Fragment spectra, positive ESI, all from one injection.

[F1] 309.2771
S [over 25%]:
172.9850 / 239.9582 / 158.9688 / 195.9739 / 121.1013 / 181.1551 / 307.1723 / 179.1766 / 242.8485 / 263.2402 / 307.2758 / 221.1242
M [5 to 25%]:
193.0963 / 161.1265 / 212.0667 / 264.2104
Ion formula probably C20H37O2+. A better scan would help confirm this. tR 580 s.

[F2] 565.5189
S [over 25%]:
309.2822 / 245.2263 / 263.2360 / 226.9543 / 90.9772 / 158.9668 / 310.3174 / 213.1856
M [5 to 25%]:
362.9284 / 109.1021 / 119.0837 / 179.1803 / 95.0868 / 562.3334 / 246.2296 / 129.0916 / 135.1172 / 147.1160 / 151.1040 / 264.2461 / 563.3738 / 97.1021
Ion formula probably C36H69O4+. Much of the strong signal is not assigned to this ion. tR 584 s.

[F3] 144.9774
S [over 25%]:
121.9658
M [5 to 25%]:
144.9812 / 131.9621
Likely inorganic or metal-containing ion. tR 601 s.

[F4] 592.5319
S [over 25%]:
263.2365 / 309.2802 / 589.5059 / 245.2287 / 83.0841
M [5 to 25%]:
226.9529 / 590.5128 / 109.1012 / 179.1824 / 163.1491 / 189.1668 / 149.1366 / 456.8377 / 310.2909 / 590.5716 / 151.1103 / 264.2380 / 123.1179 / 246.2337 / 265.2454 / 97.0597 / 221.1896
Ion formula probably C37H70NO4+. tR 586 s.

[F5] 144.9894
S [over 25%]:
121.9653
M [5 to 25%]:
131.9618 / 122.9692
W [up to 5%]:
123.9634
Likely inorganic or metal-containing ion. tR 598 s.

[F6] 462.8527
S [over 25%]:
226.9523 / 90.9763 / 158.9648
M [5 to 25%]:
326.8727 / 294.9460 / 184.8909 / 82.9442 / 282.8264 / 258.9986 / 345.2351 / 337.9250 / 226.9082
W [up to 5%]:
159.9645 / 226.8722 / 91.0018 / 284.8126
Likely inorganic or metal-containing ion. tR 578 s.

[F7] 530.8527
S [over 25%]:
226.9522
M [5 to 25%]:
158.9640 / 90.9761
Likely inorganic or metal-containing ion. tR 589 s.

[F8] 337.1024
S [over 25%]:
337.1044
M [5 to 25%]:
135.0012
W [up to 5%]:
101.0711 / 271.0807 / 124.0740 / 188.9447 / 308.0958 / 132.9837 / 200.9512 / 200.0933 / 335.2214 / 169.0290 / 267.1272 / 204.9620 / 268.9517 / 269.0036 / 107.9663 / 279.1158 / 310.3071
Ion formula probably C18H18NaO5+. A better scan would help confirm this. tR 598 s.

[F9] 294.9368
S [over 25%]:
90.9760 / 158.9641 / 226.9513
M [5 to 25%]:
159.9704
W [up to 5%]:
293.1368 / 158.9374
Likely inorganic or metal-containing ion. tR 592 s.

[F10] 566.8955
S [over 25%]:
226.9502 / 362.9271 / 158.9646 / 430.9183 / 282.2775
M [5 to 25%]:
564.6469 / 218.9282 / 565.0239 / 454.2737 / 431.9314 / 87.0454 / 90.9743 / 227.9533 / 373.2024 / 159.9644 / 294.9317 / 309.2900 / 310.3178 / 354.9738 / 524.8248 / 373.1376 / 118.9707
Likely inorganic or metal-containing ion. A better scan would help confirm this. tR 588 s.

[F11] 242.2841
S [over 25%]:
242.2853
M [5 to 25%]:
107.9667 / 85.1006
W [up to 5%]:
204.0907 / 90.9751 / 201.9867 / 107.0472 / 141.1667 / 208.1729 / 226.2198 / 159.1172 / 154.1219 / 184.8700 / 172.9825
Ion formula probably C16H36N+. tR 587 s.

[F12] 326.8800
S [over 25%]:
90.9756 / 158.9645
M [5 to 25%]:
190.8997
Likely inorganic or metal-containing ion. A better scan would help confirm this. tR 593 s.

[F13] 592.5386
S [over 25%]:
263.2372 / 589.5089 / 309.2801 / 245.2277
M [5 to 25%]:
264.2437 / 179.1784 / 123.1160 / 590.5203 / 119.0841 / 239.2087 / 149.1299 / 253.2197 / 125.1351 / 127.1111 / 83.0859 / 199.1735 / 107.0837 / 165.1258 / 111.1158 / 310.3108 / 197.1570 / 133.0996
Formula: undetermined. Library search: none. tR 585 s.

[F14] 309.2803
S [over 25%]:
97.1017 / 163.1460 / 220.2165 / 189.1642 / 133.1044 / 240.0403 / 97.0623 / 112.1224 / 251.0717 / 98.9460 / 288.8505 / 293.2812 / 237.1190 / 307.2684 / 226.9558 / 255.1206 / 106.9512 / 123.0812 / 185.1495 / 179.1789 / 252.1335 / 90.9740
Ion formula probably C20H37O2+. May be an in-source fragment. tR 582 s.

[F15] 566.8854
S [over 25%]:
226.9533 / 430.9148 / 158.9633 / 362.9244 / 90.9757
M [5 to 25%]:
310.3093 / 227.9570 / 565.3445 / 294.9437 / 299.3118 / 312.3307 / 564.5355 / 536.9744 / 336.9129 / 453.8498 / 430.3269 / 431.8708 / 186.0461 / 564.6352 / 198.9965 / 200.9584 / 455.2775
Likely inorganic or metal-containing ion. tR 590 s.

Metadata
Acquired on: impact
Run type: blank
Method: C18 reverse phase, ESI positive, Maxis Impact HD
Dataset: Malawi Legume Study
MassIVE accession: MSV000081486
